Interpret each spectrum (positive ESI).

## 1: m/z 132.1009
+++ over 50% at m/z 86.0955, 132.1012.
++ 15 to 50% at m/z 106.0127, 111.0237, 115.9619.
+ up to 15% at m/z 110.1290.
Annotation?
Losses from the precursor: CH2O2 to 86.0955. Fragments with one fitting formula: 86.0955 C5H12N+. Possible markers: 86.0955 (leucine or isoleucine immonium). Retention time: 554 s.

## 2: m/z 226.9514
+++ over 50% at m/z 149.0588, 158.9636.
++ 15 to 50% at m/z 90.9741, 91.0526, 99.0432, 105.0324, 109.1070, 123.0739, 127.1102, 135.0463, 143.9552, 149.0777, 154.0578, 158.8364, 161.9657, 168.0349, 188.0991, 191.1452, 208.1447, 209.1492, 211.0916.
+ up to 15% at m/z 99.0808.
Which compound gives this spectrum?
Likely salt cluster ion: C3HO4F3Na3+. A better scan would help confirm this. Retention time: 585 s.

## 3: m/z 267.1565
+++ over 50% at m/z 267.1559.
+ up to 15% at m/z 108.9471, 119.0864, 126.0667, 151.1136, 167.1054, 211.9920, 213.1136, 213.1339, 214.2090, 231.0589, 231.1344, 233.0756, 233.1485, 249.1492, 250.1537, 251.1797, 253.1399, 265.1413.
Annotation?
Ion formula probably C13H24NaO4+. The call may need more than this one scan. Retention time: 537 s.

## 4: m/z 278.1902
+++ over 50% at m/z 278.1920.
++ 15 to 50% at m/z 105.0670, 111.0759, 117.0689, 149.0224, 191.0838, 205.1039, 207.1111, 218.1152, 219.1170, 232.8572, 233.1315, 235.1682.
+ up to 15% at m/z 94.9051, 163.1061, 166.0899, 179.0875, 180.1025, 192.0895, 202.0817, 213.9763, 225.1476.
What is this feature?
Losses from the precursor: C2H7N to 233.1315. Fragments with one fitting formula: 117.0689 C9H9+. Retention time: 522 s.

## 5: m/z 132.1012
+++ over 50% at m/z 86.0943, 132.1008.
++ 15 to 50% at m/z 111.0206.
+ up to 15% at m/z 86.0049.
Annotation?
Ion formula probably C6H14NO2+. A better scan would help confirm this. Retention time: 596 s.

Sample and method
Organism: Homo sapiens
MS platform: maXis
Preparation in this study: Swab samples analyzed by LC-MS on a C18 column in positive mode, maXis instrument.
Material: skin swab, nose
Method: C18 column, positive mode, maXis
Dataset: Surferbiome London
Tags: surferbiome, american gut
Accession: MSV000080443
